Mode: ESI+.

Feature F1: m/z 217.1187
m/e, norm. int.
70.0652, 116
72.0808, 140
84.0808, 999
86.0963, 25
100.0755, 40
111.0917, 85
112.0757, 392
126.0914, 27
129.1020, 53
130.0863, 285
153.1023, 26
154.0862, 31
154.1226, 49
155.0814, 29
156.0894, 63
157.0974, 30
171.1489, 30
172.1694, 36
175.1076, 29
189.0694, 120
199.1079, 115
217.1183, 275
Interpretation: [M+H]+ of C9H16N2O4; a weak lead is 2,5-Bis(acetylamino)pentanoic acid, CC(=O)NCCCC(NC(C)=O)C(=O)O or something close to it. Elutes at 71 s.
Peaks: 217.1183: C9H17N2O4+ (precursor); 199.1079: C9H15N2O3+ loss of H2O; 130.0863: C6H12NO2+ loss of C3H5NO2; 129.1020: C6H13N2O+ loss of C3H4O3; 112.0757: C6H10NO+; 111.0917: C6H11N2+; 100.0755: C5H10NO+; 84.0808: C5H10N+; 72.0808: C4H10N+; 70.0652: C4H8N+

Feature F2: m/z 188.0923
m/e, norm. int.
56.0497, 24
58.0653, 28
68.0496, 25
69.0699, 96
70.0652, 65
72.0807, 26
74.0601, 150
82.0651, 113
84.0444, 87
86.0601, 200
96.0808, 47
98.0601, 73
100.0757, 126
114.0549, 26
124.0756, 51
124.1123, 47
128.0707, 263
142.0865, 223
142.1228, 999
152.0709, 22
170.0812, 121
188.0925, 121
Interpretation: Ion formula C8H14NO4+; adduct and structure open. Elutes at 71 s.
Candidates for C8H15NO5 [M+H-H2O]+, with the chance of each: CCC(NC(C(=O)O)C(C)O)C(=O)O, p=16%; other, p=84%
Peaks: 188.0925: C8H14NO4+ (precursor); 170.0812: C8H12NO3+ loss of H2O; 142.0865: C7H12NO2+ loss of CH2O2; 128.0707: C6H10NO2+ loss of C2H4O2; 124.0756: C7H10NO+ loss of CH2O2 + H2O; 100.0757: C5H10NO+ loss of C3H4O3; 98.0601: C5H8NO+ loss of C3H6O3; 96.0808: C6H10N+ loss of C2H4O4; 86.0601: C4H8NO+; 84.0444: C4H6NO+; 82.0651: C5H8N+; 74.0601: C3H8NO+; 70.0652: C4H8N+; 69.0699: C5H9+

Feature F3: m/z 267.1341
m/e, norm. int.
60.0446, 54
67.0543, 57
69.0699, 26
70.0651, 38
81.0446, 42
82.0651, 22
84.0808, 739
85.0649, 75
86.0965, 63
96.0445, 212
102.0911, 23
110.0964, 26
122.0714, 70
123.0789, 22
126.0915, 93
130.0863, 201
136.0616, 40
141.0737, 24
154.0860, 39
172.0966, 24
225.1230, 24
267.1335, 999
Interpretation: Likely formula C13H18N2O4 ([M+H]+, ion C13H19N2O4+). Class: Carboxylic acids and derivatives. Elutes at 72 s.
Candidates for C13H18N2O4 [M+H]+, with the chance of each: CC(=O)NC(CCCCn1ccc(=O)cc1)C(=O)O (in silico), p=12%; CC(=O)NC(CCCC[n+]1cccc(O)c1)C(=O)[O-] (in silico), p=3%; other, p=85%
Peaks: 267.1335: C13H19N2O4+ (precursor); 154.0860: C8H12NO2+; 130.0863: C6H12NO2+; 126.0915: C7H12NO+; 96.0445: C5H6NO+; 86.0965: C5H12N+; 85.0649: C5H9O+; 84.0808: C5H10N+; 81.0446: C4H5N2+; 70.0651: C4H8N+; 67.0543: C5H7+; 60.0446: C2H6NO+

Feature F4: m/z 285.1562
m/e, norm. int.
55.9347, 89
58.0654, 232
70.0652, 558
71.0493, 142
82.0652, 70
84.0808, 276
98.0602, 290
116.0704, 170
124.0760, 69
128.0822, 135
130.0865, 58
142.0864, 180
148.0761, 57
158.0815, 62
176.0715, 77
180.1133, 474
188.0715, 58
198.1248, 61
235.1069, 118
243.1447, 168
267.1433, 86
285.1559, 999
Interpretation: Likely formula C12H20N4O4 ([M+H]+, ion C12H21N4O4+). Elutes at 73 s.
Candidates for C12H20N4O4 [M+H]+, with the chance of each: CC(=O)NC(CCCN=C1NC(=O)C(C)N1C)C(=O)O (in silico), p=13%; other, p=87%
Peaks: 285.1559: C12H21N4O4+ (precursor); 243.1447: C10H19N4O3+ loss of C2H2O; 188.0715: C11H10NO2+ loss of CH11N3O2; 180.1133: C9H14N3O+; 176.0715: C10H10NO2+; 158.0815: C7H12NO3+; 148.0761: C9H10NO+; 142.0864: C7H12NO2+; 130.0865: C6H12NO2+; 128.0822: C5H10N3O+; 124.0760: C7H10NO+; 116.0704: C5H10NO2+; 98.0602: C5H8NO+; 84.0808: C5H10N+; 82.0652: C5H8N+; 71.0493: C4H7O+; 70.0652: C4H8N+; 58.0654: C3H8N+

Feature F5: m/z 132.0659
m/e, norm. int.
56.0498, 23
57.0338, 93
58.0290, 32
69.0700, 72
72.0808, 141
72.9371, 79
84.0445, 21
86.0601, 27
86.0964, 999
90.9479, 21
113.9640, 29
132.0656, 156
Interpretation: Best ion formula, uncertain: C5H10NO3+. Some main peaks are unassigned, so the spectrum may be mixed. Elutes at 74 s.

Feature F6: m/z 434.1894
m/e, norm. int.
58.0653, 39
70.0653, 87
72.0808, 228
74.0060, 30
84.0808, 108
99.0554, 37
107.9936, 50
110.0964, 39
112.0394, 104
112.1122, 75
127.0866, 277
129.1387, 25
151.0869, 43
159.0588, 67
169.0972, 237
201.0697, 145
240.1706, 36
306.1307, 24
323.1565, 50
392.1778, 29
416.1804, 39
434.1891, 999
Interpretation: Likely formula C17H31N5O4S2 ([M+H]+, ion C17H32N5O4S2+). Class: Carboxylic acids and derivatives. Elutes at 78 s.
Peaks: 434.1891: C17H32N5O4S2+ (precursor); 416.1804: C17H30N5O3S2+ loss of H2O; 392.1778: C15H30N5O3S2+ loss of C2H2O; 323.1565: C12H27N4O2S2+; 306.1307: C12H24N3O2S2+; 240.1706: C12H22N3O2+; 169.0972: C8H13N2O2+; 159.0588: C6H11N2OS+; 151.0869: C8H11N2O+; 129.1387: C7H17N2+; 127.0866: C6H11N2O+; 112.1122: C7H14N+; 112.0394: C5H6NO2+; 110.0964: C7H12N+; 107.9936: C2H6NS2+; 99.0554: C4H7N2O+; 84.0808: C5H10N+; 74.0060: C2H4NS+; 72.0808: C4H10N+; 70.0653: C4H8N+; 58.0653: C3H8N+

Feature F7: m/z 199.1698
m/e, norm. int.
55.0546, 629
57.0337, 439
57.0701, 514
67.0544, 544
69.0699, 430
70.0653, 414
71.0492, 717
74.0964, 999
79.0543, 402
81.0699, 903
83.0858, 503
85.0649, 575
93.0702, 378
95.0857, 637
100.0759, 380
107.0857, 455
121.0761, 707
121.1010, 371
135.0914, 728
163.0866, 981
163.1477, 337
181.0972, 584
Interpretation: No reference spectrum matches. Formula: undetermined. Neutral losses: 2 H2O to 163.1477. Low-mass fragments fit 95.0857 C7H11+, 85.0649 C5H9O+, 83.0858 C6H11+, 81.0699 C6H9+, 71.0492 C4H7O+, 69.0699 C5H9+, 67.0544 C5H7+, 57.0701 C4H9+, 57.0337 C3H5O+, 55.0546 C4H7+. Elutes at 80 s.

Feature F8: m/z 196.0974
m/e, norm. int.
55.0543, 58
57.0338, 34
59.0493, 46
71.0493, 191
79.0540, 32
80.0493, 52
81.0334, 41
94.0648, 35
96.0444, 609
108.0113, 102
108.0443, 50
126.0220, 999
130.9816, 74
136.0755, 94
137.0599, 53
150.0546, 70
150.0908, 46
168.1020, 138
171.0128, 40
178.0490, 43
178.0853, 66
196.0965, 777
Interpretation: Ion formula C10H14NO3+; adduct and structure open. Elutes at 80 s.

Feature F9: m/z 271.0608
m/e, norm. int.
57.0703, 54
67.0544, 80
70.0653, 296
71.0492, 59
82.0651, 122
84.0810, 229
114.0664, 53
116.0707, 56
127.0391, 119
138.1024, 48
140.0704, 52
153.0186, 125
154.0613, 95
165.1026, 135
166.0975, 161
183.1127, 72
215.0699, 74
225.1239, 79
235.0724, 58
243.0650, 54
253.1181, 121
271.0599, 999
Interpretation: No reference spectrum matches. Formula: undetermined. Neutral losses: CO to 243.0650. Low-mass fragments fit 166.0975 C8H12N3O+, 154.0613 C6H8N3O2+, 138.1024 C7H12N3+, 116.0707 C5H10NO2+, 84.0810 C5H10N+, 82.0651 C5H8N+, 71.0492 C4H7O+, 70.0653 C4H8N+, 67.0544 C5H7+, 57.0703 C4H9+. Elutes at 82 s.

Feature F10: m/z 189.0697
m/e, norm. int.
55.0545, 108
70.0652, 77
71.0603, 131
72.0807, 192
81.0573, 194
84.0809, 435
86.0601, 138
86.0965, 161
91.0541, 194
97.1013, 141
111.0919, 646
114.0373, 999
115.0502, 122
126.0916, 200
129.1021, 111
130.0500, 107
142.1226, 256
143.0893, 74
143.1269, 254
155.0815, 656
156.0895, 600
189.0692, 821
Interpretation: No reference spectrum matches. Ranked ion formulas (unconfirmed): C7H13N2O2S+ 0.40. Neutral losses: H2S to 155.0815, C2H5NO2 to 114.0373. Low-mass fragments fit 126.0916 C7H12NO+, 115.0502 C4H7N2O2+, 111.0919 C6H11N2+, 97.1013 C7H13+, 86.0965 C5H12N+, 86.0601 C4H8NO+, 84.0809 C5H10N+, 72.0807 C4H10N+, 71.0603 C3H7N2+, 70.0652 C4H8N+, 55.0545 C4H7+. Elutes at 83 s.

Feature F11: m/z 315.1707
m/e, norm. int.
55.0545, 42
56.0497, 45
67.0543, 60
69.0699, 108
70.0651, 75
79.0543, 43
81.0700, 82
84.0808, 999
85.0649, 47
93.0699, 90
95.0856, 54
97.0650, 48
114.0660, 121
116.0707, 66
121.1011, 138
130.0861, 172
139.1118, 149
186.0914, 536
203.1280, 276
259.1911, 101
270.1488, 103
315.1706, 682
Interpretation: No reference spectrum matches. Ranked ion formulas (unconfirmed): C18H23N2O3+ 0.51. The first would be C18H22N2O3 as [M+H]+. Assuming C18H23N2O3+: main product ions: 270.1488 C17H20NO2+, 186.0914 C12H12NO+, 139.1118 C9H15O+, 130.0861 C6H12NO2+, 121.1011 C9H13+, 116.0707 C5H10NO2+, 97.0650 C6H9O+, 95.0856 C7H11+, 93.0699 C7H9+, 85.0649 C5H9O+, 84.0808 C5H10N+, 81.0700 C6H9+, 79.0543 C6H7+, 70.0651 C4H8N+, 69.0699 C5H9+, 67.0543 C5H7+, 56.0497 C3H6N+, 55.0545 C4H7+. Neutral losses: CH3NO to 270.1488. Elutes at 86 s.

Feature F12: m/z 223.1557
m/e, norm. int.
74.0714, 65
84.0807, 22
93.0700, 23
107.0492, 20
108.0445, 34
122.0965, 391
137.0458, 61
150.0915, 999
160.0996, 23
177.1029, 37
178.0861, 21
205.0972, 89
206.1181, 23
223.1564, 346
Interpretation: Best ion formula, uncertain: C11H19N4O+. Elutes at 87 s.
Peaks: 223.1564: C11H19N4O+ (precursor); 150.0915: C9H12NO+ loss of C2H7N3; 137.0458: C5H5N4O+ loss of C6H14; 122.0965: C8H12N+

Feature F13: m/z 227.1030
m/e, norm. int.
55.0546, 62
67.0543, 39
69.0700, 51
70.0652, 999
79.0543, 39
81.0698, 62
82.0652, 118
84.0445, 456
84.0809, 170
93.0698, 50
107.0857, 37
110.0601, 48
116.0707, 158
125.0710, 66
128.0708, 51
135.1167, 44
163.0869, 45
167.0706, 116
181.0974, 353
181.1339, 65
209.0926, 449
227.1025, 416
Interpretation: [M+H]+ of C10H14N2O4; a weak lead is Cyclo(Pro-Glu), O=C(O)CCC1NC(=O)C2CCCN2C1=O or something close to it. Elutes at 87 s.
Candidates for C10H14N2O4 [M+H]+, with the chance of each: Cyclo(Pro-Glu), O=C(O)CCC1NC(=O)C2CCCN2C1=O, p=68%; other, p=32%
Peaks: 227.1025: C10H15N2O4+ (precursor); 209.0926: C10H13N2O3+ loss of H2O; 181.0974: C9H13N2O2+ loss of CH2O2; 167.0706: C9H11O3+ loss of CH4N2O; 163.0869: C9H11N2O+ loss of CH2O2 + H2O; 128.0708: C6H10NO2+ loss of C4H5NO2; 125.0710: C6H9N2O+; 116.0707: C5H10NO2+; 110.0601: C6H8NO+; 93.0698: C7H9+; 84.0809: C5H10N+; 84.0445: C4H6NO+; 82.0652: C5H8N+; 81.0698: C6H9+; 70.0652: C4H8N+; 69.0700: C5H9+; 55.0546: C4H7+

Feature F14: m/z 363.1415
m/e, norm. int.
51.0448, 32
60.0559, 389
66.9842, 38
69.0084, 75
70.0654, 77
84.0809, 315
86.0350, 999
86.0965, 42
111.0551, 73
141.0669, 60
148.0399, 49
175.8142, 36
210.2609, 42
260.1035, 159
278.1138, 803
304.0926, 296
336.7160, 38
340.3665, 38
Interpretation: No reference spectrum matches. Ranked ion formulas (unconfirmed): C15H19N6O5+ 0.41. Low-mass fragments fit 111.0551 C5H7N2O+, 84.0809 C5H10N+, 70.0654 C4H8N+, 69.0084 C2HN2O+. Elutes at 88 s.

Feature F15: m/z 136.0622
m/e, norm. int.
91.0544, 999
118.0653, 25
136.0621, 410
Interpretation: Ion formula C5H6N5+; adduct and structure open. Some main peaks are unassigned, so the spectrum may be mixed. Elutes at 89 s.

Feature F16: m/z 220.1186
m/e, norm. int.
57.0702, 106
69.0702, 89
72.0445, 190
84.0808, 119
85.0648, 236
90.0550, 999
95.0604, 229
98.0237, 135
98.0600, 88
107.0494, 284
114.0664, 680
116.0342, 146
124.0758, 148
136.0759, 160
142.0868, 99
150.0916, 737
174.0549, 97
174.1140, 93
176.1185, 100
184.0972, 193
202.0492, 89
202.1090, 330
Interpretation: Tentatively pantothenic acid, CC(C)(CO)C(O)C(=O)NCCC(=O)O (C9H17NO5, [M+H]+). Elutes at 91 s.
Candidates for C9H17NO5 [M+H]+, with the chance of each: pantothenic acid, CC(C)(CO)C(O)C(=O)NCCC(=O)O, p=58%; 3-[(2,4-dihydroxy-4-methylpentanoyl)amino]propanoic acid, CC(C)(O)CC(O)C(=O)NCCC(=O)O, p=7%; other, p=35%
Peaks: 184.0972: C9H14NO3+ loss of 2 H2O; 142.0868: C7H12NO2+ loss of C2H6O3; 136.0759: C8H10NO+ loss of CH8O4; 124.0758: C7H10NO+ loss of C2H8O4; 116.0342: C4H6NO3+; 107.0494: C7H7O+; 98.0600: C5H8NO+; 98.0237: C4H4NO2+; 90.0550: C3H8NO2+; 85.0648: C5H9O+; 84.0808: C5H10N+; 72.0445: C3H6NO+; 69.0702: C5H9+; 57.0702: C4H9+

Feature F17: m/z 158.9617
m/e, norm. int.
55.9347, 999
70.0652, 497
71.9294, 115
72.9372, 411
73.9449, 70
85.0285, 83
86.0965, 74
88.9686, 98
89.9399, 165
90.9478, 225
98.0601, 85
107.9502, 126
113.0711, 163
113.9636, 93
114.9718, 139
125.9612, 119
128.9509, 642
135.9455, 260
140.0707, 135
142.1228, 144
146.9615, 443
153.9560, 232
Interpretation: Reads as iron adduct ion (FeC3H5NO3+). Elutes at 91 s.

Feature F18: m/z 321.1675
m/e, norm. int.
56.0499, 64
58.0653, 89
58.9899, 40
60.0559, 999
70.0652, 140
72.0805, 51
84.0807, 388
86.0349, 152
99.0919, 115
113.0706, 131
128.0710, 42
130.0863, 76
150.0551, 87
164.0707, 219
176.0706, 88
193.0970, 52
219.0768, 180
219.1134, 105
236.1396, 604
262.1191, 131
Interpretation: Best ion formula, uncertain: C13H25N2O7+. This scan alone may not settle the call. Elutes at 92 s.

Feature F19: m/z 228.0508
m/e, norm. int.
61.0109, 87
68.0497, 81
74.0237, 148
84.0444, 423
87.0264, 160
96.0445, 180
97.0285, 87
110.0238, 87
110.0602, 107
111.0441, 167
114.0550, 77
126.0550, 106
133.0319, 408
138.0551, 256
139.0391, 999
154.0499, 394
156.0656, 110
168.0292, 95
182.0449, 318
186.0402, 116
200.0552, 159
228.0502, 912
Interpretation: Best ion formula, uncertain: C9H10NO6+. Elutes at 93 s.
Peaks: 228.0502: C9H10NO6+ (precursor); 200.0552: C8H10NO5+ loss of CO; 186.0402: C7H8NO5+ loss of C2H2O; 182.0449: C8H8NO4+ loss of CH2O2; 168.0292: C7H6NO4+ loss of C2H4O2; 156.0656: C7H10NO3+ loss of C2O3; 154.0499: C7H8NO3+ loss of C2H2O3; 139.0391: C7H7O3+ loss of C2H3NO3; 138.0551: C7H8NO2+ loss of C2H2O4; 126.0550: C6H8NO2+; 114.0550: C5H8NO2+; 111.0441: C6H7O2+; 110.0602: C6H8NO+; 110.0238: C5H4NO2+; 97.0285: C5H5O2+; 96.0445: C5H6NO+; 84.0444: C4H6NO+; 74.0237: C2H4NO2+; 68.0497: C4H6N+

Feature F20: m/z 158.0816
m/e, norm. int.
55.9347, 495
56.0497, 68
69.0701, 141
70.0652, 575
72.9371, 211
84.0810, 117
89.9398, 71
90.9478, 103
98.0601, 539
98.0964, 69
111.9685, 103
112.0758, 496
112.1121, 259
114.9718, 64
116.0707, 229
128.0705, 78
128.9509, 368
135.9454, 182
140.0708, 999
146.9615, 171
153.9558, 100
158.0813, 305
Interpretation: Likely N-acetylproline, CC(=O)N1CCCC1C(=O)O (C7H11NO3, [M+H]+). Class: Carboxylic acids and derivatives. Elutes at 94 s.
Candidates for C7H11NO3 [M+H]+, with the chance of each: N-acetylproline, CC(=O)N1CCCC1C(=O)O, p=80%; other, p=20%
Peaks: 158.0813: C7H12NO3+ (precursor); 140.0708: C7H10NO2+ loss of H2O; 128.0705: C6H10NO2+ loss of CH2O; 116.0707: C5H10NO2+ loss of C2H2O; 112.0758: C6H10NO+ loss of CH2O2; 98.0601: C5H8NO+ loss of C2H4O2; 84.0810: C5H10N+ loss of C2H2O3; 70.0652: C4H8N+ pyrrolinium (proline/pyrrolidine immonium); 69.0701: C5H9+ loss of C2H3NO3; 56.0497: C3H6N+

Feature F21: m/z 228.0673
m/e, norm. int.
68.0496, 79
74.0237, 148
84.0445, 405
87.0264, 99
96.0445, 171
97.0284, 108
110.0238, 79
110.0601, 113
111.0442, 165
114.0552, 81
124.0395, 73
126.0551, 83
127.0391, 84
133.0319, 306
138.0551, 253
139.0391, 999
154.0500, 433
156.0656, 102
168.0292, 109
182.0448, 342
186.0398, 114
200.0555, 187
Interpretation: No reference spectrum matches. Formula: undetermined. Low-mass fragments fit 156.0656 C7H10NO3+, 154.0500 C7H8NO3+, 139.0391 C7H7O3+, 138.0551 C7H8NO2+, 127.0391 C6H7O3+, 126.0551 C6H8NO2+, 124.0395 C6H6NO2+, 114.0552 C5H8NO2+, 111.0442 C6H7O2+, 110.0601 C6H8NO+, 110.0238 C5H4NO2+, 97.0284 C5H5O2+, 96.0445 C5H6NO+, 84.0445 C4H6NO+, 74.0237 C2H4NO2+, 68.0496 C4H6N+. Elutes at 101 s.

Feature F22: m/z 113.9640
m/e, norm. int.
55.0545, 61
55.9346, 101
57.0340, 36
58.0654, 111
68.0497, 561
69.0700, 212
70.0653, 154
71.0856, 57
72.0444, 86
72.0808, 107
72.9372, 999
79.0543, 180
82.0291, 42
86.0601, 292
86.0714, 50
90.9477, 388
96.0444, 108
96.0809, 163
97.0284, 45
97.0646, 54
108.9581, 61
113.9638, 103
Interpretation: Reads as iron adduct ion (FeC2H4NO+). Elutes at 101 s.

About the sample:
Sample origin: Mus musculus
MS platform: Q Exactive
Study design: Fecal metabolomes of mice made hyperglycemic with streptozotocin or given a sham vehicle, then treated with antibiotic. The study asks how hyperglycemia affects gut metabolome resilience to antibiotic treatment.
Strain: C57BL/6J
Method: Q Exactive
Material: feces
Title: Hyperglycemic Gut Antibiotic Resilience
